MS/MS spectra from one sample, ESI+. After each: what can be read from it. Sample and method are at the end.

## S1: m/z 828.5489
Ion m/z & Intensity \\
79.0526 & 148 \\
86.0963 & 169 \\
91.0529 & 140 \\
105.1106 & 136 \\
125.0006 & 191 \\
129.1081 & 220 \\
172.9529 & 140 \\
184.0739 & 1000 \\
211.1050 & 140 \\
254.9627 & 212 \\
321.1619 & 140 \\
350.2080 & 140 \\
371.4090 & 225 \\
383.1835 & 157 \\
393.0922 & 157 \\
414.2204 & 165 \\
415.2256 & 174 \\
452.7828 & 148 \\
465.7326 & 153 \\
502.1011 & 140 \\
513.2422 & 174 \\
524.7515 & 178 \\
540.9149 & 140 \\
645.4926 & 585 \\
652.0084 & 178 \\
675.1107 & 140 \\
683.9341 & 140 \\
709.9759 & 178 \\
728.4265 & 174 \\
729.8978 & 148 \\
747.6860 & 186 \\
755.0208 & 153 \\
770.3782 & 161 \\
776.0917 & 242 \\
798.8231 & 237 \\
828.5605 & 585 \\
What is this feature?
Tentative composition C48H79NO8P+. A better scan would help confirm this. Retention 459 s.

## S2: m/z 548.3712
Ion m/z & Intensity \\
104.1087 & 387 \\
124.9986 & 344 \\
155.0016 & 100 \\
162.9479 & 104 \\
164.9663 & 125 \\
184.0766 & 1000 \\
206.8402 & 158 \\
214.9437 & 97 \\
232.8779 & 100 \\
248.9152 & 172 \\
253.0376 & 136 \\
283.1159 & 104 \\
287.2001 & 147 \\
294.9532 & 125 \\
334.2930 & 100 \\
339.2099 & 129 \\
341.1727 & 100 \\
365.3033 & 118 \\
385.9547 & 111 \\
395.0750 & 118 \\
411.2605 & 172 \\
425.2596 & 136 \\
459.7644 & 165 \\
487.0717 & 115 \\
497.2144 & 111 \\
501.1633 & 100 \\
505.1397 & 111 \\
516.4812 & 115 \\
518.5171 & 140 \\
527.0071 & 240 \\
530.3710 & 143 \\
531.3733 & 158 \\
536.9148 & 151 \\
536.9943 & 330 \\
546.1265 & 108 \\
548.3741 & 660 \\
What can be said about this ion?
Composition C28H55NO7P+; not identified further. Some main peaks are unassigned, so the spectrum may be mixed. Retention 469 s.

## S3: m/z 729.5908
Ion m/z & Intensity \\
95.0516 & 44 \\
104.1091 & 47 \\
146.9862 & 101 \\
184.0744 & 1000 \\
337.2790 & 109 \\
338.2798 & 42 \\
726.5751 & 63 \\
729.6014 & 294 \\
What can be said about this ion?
Composition C41H82N2O6P+; not identified further. Retention 435 s.

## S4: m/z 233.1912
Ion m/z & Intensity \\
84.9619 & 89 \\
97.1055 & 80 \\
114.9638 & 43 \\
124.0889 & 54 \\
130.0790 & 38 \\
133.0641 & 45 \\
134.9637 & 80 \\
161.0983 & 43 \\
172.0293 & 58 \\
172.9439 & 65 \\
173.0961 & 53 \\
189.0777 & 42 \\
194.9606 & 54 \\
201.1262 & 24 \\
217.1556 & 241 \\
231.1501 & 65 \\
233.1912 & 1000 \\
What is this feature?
Tentative composition C16H25O+. The call may need more than this one scan. Retention 489 s.

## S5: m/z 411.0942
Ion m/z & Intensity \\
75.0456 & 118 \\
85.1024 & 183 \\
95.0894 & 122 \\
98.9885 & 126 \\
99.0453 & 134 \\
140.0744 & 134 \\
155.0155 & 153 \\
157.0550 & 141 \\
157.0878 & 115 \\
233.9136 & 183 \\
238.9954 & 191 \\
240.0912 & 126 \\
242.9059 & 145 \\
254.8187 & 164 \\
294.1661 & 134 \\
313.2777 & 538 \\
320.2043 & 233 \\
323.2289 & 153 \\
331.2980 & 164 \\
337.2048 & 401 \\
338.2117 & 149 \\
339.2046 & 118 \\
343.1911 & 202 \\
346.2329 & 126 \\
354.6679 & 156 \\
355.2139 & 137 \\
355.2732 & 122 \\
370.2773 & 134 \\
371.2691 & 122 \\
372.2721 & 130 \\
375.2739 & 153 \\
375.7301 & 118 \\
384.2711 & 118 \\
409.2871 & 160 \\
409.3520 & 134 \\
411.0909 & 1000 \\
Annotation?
Tentative composition C20H15F3N2NaO3+. Another ion of the same compound would help confirm this. Some main peaks are unassigned, so the spectrum may be mixed. Retention 481 s.

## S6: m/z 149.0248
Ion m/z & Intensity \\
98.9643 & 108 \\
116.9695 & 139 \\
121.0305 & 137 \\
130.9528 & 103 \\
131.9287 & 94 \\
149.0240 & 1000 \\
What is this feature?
Reads as inorganic or metal-containing ion. Retention 472 s.

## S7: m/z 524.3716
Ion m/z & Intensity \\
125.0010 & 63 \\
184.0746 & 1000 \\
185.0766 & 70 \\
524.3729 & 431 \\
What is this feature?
Composition C26H55NO7P+; not identified further. A better scan would help confirm this. Retention 481 s.

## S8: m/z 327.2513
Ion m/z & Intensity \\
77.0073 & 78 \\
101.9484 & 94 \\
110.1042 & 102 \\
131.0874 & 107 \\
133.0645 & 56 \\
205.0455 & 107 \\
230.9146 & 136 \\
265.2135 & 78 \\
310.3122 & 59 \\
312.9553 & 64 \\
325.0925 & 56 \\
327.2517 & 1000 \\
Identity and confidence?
Tentative composition C19H35O4+. Possibly formed in the source. Retention 474 s.

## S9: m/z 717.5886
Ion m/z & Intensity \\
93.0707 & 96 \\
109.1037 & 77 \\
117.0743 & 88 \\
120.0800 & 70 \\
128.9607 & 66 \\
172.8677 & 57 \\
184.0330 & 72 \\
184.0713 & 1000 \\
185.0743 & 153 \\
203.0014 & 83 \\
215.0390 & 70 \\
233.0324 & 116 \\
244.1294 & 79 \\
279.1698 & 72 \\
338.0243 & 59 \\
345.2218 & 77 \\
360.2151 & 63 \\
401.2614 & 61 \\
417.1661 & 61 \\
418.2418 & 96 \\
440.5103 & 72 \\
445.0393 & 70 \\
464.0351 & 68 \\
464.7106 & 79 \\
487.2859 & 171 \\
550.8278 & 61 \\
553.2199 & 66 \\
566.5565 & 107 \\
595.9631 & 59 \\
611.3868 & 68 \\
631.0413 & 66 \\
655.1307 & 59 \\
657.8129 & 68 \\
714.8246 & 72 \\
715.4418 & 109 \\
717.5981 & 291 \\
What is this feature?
Tentative composition C40H82N2O6P+. Retention 496 s.

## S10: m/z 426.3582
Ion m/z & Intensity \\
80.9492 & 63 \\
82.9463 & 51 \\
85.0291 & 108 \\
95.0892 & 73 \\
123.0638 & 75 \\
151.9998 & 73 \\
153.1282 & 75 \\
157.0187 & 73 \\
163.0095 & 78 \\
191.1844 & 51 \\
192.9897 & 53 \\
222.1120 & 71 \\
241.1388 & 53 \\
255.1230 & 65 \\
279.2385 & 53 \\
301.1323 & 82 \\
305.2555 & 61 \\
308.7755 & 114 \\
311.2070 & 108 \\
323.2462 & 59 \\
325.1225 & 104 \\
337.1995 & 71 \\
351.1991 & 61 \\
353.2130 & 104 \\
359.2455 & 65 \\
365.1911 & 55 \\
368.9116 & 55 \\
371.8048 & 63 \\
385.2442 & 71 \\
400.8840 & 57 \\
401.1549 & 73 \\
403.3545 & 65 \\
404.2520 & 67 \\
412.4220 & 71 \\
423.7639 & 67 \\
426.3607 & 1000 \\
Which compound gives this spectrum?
By mass alone: 153.1282 C10H17O+, 85.0291 C4H5O2+. Retention 477 s.

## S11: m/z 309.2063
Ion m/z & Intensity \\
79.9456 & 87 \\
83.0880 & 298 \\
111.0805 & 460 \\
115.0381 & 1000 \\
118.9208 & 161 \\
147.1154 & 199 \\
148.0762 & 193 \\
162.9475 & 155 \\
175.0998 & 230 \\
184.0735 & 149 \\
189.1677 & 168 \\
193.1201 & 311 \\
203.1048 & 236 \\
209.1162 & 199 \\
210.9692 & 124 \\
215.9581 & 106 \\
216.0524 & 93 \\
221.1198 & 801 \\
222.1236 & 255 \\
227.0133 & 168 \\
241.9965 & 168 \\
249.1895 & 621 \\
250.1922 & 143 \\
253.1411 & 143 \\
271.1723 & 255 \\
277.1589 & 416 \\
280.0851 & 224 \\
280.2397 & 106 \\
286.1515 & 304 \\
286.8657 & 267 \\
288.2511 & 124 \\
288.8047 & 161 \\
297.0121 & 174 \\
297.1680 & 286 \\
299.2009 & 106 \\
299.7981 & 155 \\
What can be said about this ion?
Tentative composition C18H29O4+. Some main peaks are unassigned, so the spectrum may be mixed. Retention 437 s.

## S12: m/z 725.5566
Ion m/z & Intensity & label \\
184.0741 & 1000 & C5H15NO4P+ \\
337.2799 & 88 &  \\
355.1161 & 40 &  \\
585.5383 & 51 &  \\
586.5355 & 57 &  \\
592.8082 & 52 &  \\
725.5654 & 141 & C41H78N2O6P+ (precursor) \\
What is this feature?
Tentatively the lipid SM 36:4;O2 (C41H77N2O6P, [M+H]+). Retention 462 s.

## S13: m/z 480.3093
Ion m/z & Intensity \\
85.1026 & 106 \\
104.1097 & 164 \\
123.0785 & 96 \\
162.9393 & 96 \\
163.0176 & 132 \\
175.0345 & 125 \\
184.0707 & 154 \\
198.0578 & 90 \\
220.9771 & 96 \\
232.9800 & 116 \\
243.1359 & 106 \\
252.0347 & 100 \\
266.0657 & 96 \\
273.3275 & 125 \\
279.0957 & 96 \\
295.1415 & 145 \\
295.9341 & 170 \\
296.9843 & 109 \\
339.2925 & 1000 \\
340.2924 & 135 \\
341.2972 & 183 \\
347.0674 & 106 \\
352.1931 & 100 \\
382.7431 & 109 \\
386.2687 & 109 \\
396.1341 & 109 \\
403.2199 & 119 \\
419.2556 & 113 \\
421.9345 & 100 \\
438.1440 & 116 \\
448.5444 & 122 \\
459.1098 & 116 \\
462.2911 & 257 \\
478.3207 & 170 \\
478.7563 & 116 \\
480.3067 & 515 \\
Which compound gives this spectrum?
Tentative composition C23H47NO7P+. Retention 447 s.

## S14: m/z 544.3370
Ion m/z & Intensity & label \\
98.9833 & 123 &  \\
104.1075 & 268 & C5H14NO+ \\
117.0911 & 114 & C6H13O2+ \\
123.0436 & 93 & C7H7O2+ \\
125.0028 & 154 &  \\
131.0844 & 126 &  \\
146.9840 & 512 & C4H4O4P+ \\
150.9678 & 190 &  \\
184.0748 & 1000 & C12H10NO+ \\
186.0760 & 120 & C8H12NO4+ \\
206.2071 & 145 &  \\
214.9196 & 105 &  \\
226.9387 & 117 &  \\
249.1576 & 99 &  \\
265.0852 & 90 &  \\
267.9687 & 154 &  \\
301.1500 & 99 &  \\
313.2806 & 120 &  \\
322.0788 & 105 &  \\
339.2910 & 376 & C21H39O3+ \\
345.1980 & 102 &  \\
346.7531 & 111 &  \\
376.2892 & 157 &  \\
391.7492 & 105 &  \\
452.0021 & 105 &  \\
455.8723 & 93 &  \\
485.2697 & 307 &  \\
486.2822 & 126 &  \\
498.4767 & 102 &  \\
498.9897 & 142 &  \\
507.4981 & 111 &  \\
508.5033 & 157 &  \\
519.0096 & 142 &  \\
519.5204 & 99 &  \\
528.3411 & 151 &  \\
544.3394 & 678 & C26H52NNaO7P+ (precursor) \\
What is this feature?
Tentative composition C26H52NNaO7P+. Class: Glycerophospholipids. Retention 444 s.

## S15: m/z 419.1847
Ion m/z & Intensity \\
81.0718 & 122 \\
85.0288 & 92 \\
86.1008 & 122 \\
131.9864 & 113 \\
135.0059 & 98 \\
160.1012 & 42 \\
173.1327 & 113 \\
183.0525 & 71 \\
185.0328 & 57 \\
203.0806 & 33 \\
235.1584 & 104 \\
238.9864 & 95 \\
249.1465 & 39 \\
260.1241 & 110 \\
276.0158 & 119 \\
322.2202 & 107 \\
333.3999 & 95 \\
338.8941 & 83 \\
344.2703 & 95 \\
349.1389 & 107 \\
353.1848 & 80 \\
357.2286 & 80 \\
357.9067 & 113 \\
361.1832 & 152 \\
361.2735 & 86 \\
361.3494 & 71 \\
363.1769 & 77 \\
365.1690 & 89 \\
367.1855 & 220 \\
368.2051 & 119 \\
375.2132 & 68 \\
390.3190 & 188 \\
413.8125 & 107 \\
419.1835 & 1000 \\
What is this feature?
By mass alone: 173.1327 C13H17+, 85.0288 C4H5O2+. Retention 463 s.

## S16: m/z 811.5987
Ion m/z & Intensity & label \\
125.0012 & 75 &  \\
184.0747 & 1000 & C12H10NO+ \\
185.0767 & 112 &  \\
807.5752 & 211 &  \\
808.5805 & 88 &  \\
811.6032 & 79 & C45H84N2O8P+ (precursor) \\
Identity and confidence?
Tentative composition C45H84N2O8P+. Another ion of the same compound would help confirm this. Retention 488 s.

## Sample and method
Mass spectrometer: maXis 4G
Sample metadata: run type: blank
Data set: Nobel twin study blood plasma
Keywords: blood, serum, twins, NAFLD, Cirrhosis
Accession: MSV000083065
